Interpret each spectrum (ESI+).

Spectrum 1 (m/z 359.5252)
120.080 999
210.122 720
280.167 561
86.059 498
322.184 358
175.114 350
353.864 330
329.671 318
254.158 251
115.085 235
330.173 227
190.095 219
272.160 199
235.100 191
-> Low-mass fragments fit 115.085 C5H11N2O+, 86.059 C4H8NO+. Observed at 2.4 min.

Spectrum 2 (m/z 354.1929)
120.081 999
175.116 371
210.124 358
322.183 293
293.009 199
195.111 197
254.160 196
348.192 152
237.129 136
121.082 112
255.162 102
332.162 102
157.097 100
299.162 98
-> No annotation. Observed at 2.5 min.

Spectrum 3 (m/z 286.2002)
286.202 999 C15H28NO4+ (precursor)
85.028 209 C4H5O2+
227.134 132
81.070 31 C6H9+
239.114 29
284.689 27
97.101 26 C7H13+
-> Ion formula C15H28NO4+; adduct and structure open. A better scan would help confirm this. Confidence 0.93. Observed at 2.9 min.

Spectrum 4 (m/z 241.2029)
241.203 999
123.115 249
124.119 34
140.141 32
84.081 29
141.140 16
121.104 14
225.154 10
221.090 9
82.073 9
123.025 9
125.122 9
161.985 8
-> Low-mass fragments fit 140.141 C9H18N+, 84.081 C5H10N+. Tentative formulas, best first: C12H25N4O+ (score 0.11, explains 43%). Observed at 3.0 min.

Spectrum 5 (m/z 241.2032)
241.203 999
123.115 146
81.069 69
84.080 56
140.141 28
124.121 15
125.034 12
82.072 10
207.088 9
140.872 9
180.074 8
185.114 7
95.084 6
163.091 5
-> Low-mass fragments fit 140.141 C9H18N+, 84.080 C5H10N+. Possible markers: 84.080 (lysine or pipecolate immonium). Tentative formulas, best first: C12H25N4O+ (score 0.30, explains 60%). Observed at 3.0 min.

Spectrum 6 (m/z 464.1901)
288.161 999 C17H22NO3+
203.067 180 C12H11O3+
289.163 119
204.073 88
131.067 74
445.232 70
380.845 65
377.827 63
361.856 59
147.080 57 C10H11O+
188.044 57
204.030 57 C10H6NO4+
293.149 57 C20H21O2+
448.296 57
-> Likely formula C23H29NO9 ([M+H]+, ion C23H30NO9+). Likely class: Organooxygen compounds. Confidence 0.90. Observed at 3.1 min.
Structure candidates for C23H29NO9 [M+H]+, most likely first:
  COc1cc(C=CC=CC(=O)N2CCCCC2)ccc1OC1OC(C(=O)O)C(O)C(O)C1O (in silico) (0.20)
  not listed (0.80)

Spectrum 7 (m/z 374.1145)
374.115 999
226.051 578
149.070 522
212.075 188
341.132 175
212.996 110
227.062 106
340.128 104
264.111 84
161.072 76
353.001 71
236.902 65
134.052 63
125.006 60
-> Tentative formulas, best first: C16H19F3N3O2S+ (score 0.27, explains 81%). Observed at 3.1 min.

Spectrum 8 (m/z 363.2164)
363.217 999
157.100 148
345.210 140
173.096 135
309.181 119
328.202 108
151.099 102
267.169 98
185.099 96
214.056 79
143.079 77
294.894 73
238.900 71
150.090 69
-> Ion formula probably C21H31O5+. Observed at 3.1 min.

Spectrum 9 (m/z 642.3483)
430.290 999 C26H40NO4+
466.316 813 C26H44NO6+
412.287 685
449.314 397
351.229 314 C24H31O2+
437.115 301
235.045 288 C8H11O8+
448.306 250 C26H42NO5+
585.113 230
425.067 218
333.844 211
431.273 211 C26H39O5+
489.244 205
471.054 199
-> Ion formula probably C32H52NO12+. A better scan would help confirm this. Confidence 0.73. Observed at 3.2 min.
Structure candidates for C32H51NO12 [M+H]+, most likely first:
  CC(CCC(=O)NCC(=O)O)C1CCC2C3C(O)CC4CC(OC5OC(C(=O)O)C(O)C(O)C5O)CCC4(C)C3CC(O)C12C (0.24)
  CC(CCC(=O)NCC(=O)O)C1CCC2C3CCC4CC(OC5OC(C(=O)O)C(O)C(O)C5O)CC(O)C4(C)C3CC(O)C12C (0.04)
  not listed (0.72)

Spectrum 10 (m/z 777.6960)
731.689 999 C46H92NaO4+ (loss of CH2O2)
777.698 213 C47H94NaO6+ (precursor)
633.759 196
718.662 142
732.693 119
751.026 99
764.438 95
604.798 90
323.966 87
707.265 81
513.204 74
576.765 67
593.660 67 C41H85O+
606.698 66
-> Ion formula probably C47H94NaO6+. A better scan would help confirm this. Confidence 0.90. Observed at 3.4 min.

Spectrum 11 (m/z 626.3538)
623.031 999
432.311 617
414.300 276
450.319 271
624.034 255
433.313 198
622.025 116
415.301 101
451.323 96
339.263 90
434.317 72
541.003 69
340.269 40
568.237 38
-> Likely formula C32H51NO11 ([M+H]+, ion C32H52NO11+). Observed at 3.4 min.

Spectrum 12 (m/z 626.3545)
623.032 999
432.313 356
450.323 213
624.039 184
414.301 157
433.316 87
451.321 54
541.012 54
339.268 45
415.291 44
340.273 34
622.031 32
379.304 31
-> Likely formula C32H51NO11 ([M+H]+, ion C32H52NO11+). Much of the strong signal is not assigned to this ion. Observed at 3.4 min.

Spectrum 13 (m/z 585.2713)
585.270 999 C33H37N4O6+ (precursor)
285.120 539
299.136 342
568.243 252 C33H34N3O6+ (loss of NH3)
287.133 241 C11H19N4O5+
286.127 122 C13H20NO6+
405.192 119
569.244 119
355.251 117 C21H31N4O+
313.154 112
447.844 112
298.127 104 C14H20NO6+
509.238 104
227.133 101 C6H19N4O5+
-> Ion formula probably C33H37N4O6+. Likely class: Tetrapyrroles and derivatives. Confidence 0.66. Observed at 3.4 min.

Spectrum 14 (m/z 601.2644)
299.138 999
300.142 293
303.131 107
601.258 103 C33H37N4O7+ (precursor)
285.126 97 C21H17O+
301.155 87
244.116 66 C11H18NO5+
304.132 62 C20H18NO2+
515.000 58
192.100 55
298.146 55
415.842 55
282.115 53
301.114 49
-> Ion formula probably C33H37N4O7+. A better scan would help confirm this. Confidence 0.69. Observed at 3.6 min.

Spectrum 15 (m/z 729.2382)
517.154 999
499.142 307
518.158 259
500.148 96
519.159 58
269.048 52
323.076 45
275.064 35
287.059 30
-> Tentative formulas, best first: C34H42NaO16+ (score 0.17, explains 100%). Observed at 3.7 min.

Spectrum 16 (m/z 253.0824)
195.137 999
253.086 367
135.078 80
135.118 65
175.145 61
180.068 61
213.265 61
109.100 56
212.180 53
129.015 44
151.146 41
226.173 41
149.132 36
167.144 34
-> Ion formula C14H14NaO3+; adduct and structure open. Another ion of the same compound would help confirm this. Much of the strong signal is not assigned to this ion. Observed at 3.7 min.

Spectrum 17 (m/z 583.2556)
583.254 999 C33H35N4O6+ (precursor)
297.121 296 C17H17N2O3+
253.132 72 C16H17N2O+
524.252 61 C32H34N3O4+ (loss of CHNO2)
502.011 57
276.066 56
299.145 56
224.138 52 C11H18N3O2+
269.128 52
371.263 52
570.957 52
427.933 49
462.224 48 C28H32NO5+
520.907 47
-> Ion formula probably C33H35N4O6+. Confidence 0.66. Observed at 3.7 min.

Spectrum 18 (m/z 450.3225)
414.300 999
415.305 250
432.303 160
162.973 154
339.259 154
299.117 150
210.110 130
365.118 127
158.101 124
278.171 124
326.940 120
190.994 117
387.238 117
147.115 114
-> Likely formula C26H43NO5 ([M+H]+, ion C26H44NO5+). Observed at 3.8 min.

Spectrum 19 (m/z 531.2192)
531.220 999 C26H36NaO10+ (precursor)
355.185 312 C20H28NaO4+
309.182 119
356.197 96
373.198 27
485.218 23
388.827 22
410.753 18
440.198 17
291.279 17
199.017 16
224.038 16
449.173 16
494.296 16
-> Ion formula C26H36NaO10+; adduct and structure open. A better scan would help confirm this. Confidence 0.95. Observed at 3.8 min.

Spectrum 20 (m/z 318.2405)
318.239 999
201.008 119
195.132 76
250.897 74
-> Ion formula probably C18H33NNaO2+. Another ion of the same compound would help confirm this. Observed at 4.4 min.

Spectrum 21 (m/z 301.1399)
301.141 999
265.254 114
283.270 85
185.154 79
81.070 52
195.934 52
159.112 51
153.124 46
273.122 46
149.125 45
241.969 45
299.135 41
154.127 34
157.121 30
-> Ion formula probably C16H22NaO4+. A better scan would help confirm this. Observed at 4.7 min.

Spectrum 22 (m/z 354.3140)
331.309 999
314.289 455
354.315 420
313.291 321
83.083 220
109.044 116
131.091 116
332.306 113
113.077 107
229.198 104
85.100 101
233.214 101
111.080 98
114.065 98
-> Low-mass fragments fit 85.100 C6H13+, 83.083 C6H11+. Observed at 4.9 min.

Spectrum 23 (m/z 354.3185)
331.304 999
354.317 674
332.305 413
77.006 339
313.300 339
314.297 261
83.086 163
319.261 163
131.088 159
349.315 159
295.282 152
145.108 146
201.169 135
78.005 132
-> Low-mass fragments fit 83.086 C6H11+. Observed at 4.9 min.

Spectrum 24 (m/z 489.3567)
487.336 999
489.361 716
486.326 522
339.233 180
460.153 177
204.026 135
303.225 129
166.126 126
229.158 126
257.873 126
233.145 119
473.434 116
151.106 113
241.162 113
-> Ion formula C30H49O5+; adduct and structure open. A better scan would help confirm this. Much of the strong signal is not assigned to this ion. Observed at 4.9 min.

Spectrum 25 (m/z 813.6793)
184.073 999
813.683 410 C47H94N2O6P+ (precursor)
328.232 90
713.265 79
148.931 71
277.138 71
809.936 71
715.221 65
720.050 65
556.409 60 C31H59NO5P+
637.403 60
513.330 58
531.071 58
644.148 58
-> Ion formula probably C47H94N2O6P+. Confidence 0.58. Observed at 5.0 min.

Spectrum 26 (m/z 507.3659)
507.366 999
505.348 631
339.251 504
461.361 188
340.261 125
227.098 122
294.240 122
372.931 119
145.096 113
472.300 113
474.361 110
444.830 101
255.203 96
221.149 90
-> Ion formula probably C28H52NaO6+. A better scan would help confirm this. Observed at 5.0 min.

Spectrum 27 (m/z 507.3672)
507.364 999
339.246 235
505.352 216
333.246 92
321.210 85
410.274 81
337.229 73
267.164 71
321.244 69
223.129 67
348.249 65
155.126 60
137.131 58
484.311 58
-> Ion formula probably C28H52NaO6+. A better scan would help confirm this. Observed at 5.0 min.

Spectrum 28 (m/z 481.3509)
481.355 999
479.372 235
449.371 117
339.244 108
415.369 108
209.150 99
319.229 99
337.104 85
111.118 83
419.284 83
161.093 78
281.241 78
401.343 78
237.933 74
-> Low-mass fragments fit 111.118 C8H15+. Observed at 5.0 min.

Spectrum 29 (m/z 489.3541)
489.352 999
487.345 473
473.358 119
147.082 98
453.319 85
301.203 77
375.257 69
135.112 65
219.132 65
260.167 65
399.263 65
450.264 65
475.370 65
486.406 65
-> Ion formula probably C30H49O5+. A better scan would help confirm this. Observed at 5.1 min.

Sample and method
Source: Homo sapiens
Instrument: maXis
Preparation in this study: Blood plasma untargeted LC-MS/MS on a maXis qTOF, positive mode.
Run details: clinical group: before antibiotics; time: 360 min after dosing; method: LC-MS/MS positive mode maXis; material: blood plasma; treatment: probe drugs (omeprazole, dextromethorphan, caffeine, midazolam)
Title: INN - Drug Metabolism Blood
Keywords: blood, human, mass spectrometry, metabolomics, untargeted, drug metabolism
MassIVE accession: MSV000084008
